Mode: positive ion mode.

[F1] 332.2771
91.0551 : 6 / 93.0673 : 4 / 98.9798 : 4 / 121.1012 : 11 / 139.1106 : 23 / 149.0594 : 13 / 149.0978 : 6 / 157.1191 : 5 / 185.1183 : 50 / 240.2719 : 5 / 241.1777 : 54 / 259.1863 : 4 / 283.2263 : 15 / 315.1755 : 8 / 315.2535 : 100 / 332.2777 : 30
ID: Tentative composition C18H38NO4+. Another ion of the same compound would help confirm this. Elutes at 141 s.
Peak formulas, by exact mass: m/z 91.0551 C7H7+; m/z 121.1012 C9H13+; m/z 139.1106 C9H15O+; m/z 283.2263 C17H31O3+ (loss of CH7NO); m/z 315.2535 C18H35O4+ (loss of NH3); m/z 332.2777 C18H38NO4+ precursor

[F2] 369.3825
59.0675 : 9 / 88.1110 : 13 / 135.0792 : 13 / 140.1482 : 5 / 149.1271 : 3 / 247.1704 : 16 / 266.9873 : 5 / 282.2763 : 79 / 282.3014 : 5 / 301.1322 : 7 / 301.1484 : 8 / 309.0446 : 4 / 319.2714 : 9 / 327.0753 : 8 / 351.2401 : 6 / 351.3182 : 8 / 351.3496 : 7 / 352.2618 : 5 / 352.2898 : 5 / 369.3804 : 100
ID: Tentative composition C23H49N2O+. Elutes at 142 s.

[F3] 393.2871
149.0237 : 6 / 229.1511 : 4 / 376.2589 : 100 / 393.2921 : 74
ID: Precursor loses NH3 to 376.2589. Formula candidates: C21H37N4O3+, score 0.57. If right, neutral C21H36N4O3, [M+H]+. If C21H37N4O3+: assigned ions: 376.2589 C21H34N3O3+, 149.0237 C8H5O3+. Elutes at 142 s.

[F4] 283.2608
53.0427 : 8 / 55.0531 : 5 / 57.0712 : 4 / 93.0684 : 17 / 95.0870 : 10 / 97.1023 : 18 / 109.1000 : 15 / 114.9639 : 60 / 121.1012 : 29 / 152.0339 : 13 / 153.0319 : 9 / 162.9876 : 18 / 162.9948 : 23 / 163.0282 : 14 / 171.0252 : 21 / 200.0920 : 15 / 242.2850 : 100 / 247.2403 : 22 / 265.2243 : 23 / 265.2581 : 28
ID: Tentative composition C18H35O2+. This scan alone may not settle the call. Elutes at 143 s.

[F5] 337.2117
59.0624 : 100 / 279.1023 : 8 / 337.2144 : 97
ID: The ion is C18H29N2O4+. Another ion of the same compound would help confirm this. Elutes at 143 s.

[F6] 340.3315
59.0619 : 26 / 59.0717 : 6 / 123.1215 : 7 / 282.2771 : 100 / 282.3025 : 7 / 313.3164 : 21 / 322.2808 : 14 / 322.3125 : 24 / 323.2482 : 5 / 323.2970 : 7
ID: Formula candidates: C20H42N3O+, score 0.09. Elutes at 143 s.

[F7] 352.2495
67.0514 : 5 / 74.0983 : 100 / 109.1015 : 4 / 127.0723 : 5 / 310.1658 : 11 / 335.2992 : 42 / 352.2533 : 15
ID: The ion is C20H34NO4+. This scan alone may not settle the call. Elutes at 143 s.

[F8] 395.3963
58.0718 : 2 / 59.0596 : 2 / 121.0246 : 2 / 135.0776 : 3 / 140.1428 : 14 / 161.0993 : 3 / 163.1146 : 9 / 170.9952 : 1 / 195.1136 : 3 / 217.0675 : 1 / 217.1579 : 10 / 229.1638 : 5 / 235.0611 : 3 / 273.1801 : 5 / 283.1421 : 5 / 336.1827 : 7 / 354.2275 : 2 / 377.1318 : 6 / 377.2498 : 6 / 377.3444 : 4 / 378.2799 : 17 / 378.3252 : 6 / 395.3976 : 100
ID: Low-mass fragments fit 140.1428 C9H18N+, 59.0596 C2H7N2+. Elutes at 144 s.

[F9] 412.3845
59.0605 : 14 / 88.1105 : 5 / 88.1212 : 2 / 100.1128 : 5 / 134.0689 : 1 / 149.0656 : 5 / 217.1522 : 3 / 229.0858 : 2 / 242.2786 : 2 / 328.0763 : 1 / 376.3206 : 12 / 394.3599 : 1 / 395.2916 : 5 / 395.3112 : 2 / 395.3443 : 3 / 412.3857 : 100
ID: Low-mass fragments fit 100.1128 C6H14N+, 59.0605 C2H7N2+. Elutes at 144 s.

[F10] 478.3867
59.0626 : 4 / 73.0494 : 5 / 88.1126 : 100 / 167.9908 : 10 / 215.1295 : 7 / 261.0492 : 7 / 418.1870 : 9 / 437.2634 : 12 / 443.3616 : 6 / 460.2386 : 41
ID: The ion is C29H52NO4+. This scan alone may not settle the call. Elutes at 144 s.
Peak formulas, by exact mass: m/z 88.1126 C5H14N+

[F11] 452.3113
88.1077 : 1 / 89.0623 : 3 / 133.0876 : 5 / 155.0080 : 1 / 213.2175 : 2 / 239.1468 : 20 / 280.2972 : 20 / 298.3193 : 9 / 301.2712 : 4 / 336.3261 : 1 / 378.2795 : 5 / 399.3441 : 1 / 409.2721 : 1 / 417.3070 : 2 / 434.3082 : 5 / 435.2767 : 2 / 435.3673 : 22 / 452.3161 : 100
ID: Tentative composition C22H47NO6P+. This scan alone may not settle the call. Elutes at 146 s.

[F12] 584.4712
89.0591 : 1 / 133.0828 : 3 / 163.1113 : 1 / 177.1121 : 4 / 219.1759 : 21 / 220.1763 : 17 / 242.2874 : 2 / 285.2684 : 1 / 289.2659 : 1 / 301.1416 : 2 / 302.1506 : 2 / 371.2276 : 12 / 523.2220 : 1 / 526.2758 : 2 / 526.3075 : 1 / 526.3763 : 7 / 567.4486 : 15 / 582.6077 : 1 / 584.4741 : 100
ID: Tentative composition C30H66NO9+. This scan alone may not settle the call. Elutes at 147 s.

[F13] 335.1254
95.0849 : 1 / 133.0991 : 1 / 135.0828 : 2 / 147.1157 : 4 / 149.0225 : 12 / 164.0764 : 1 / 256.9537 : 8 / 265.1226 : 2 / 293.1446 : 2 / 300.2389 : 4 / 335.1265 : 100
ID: Tentative composition C19H20NaO4+. Elutes at 148 s.
Peak formulas, by exact mass: m/z 95.0849 C7H11+; m/z 147.1157 C11H15+; m/z 149.0225 C8H5O3+; m/z 265.1226 C18H17O2+ (loss of CH3NaO2); m/z 335.1265 C19H20NaO4+ precursor

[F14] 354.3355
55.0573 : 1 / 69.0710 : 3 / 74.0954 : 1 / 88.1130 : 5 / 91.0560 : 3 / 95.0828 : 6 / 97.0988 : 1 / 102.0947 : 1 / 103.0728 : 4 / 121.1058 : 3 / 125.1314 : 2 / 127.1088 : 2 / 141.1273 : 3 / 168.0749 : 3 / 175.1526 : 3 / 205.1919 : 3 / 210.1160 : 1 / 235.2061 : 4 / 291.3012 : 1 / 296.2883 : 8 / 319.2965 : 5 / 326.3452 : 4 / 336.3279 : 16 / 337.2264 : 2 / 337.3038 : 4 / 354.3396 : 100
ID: Precursor loses H2O + NH3 to 319.2965. Low-mass fragments fit 125.1314 C9H17+, 88.1130 C5H14N+, 74.0954 C4H12N+. Elutes at 149 s.

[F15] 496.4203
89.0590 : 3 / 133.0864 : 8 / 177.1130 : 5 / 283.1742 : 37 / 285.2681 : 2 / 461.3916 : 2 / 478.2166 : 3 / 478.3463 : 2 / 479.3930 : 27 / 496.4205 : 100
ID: Tentatively 3,6,9,12,15,18-Hexaoxadotriacontan-1-ol, CCCCCCCCCCCCCCOCCOCCOCCOCCOCCOCCO or a related isomer (C26H54O7, [M+NH4]+). Class: Organooxygen compounds. Elutes at 149 s.
Structure candidates for C26H54O7 [M+NH4]+, most likely first: 3,6,9,12,15,18-Hexaoxadotriacontan-1-ol, CCCCCCCCCCCCCCOCCOCCOCCOCCOCCOCCO, p=66%; not listed, p=34%
Peak formulas, by exact mass: m/z 283.1742 C12H27O7+; m/z 479.3930 C26H55O7+ (loss of NH3); m/z 496.4205 C26H58NO7+ precursor

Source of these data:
Organism or sample type: Mus musculus
Study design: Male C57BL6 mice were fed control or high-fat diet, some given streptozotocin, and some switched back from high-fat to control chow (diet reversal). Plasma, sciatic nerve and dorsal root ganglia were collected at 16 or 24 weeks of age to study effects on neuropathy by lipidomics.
Material: dorsal root ganglia
Treatment: high-fat diet
Strain: C57BL/6
Time: 16 weeks of age
Study: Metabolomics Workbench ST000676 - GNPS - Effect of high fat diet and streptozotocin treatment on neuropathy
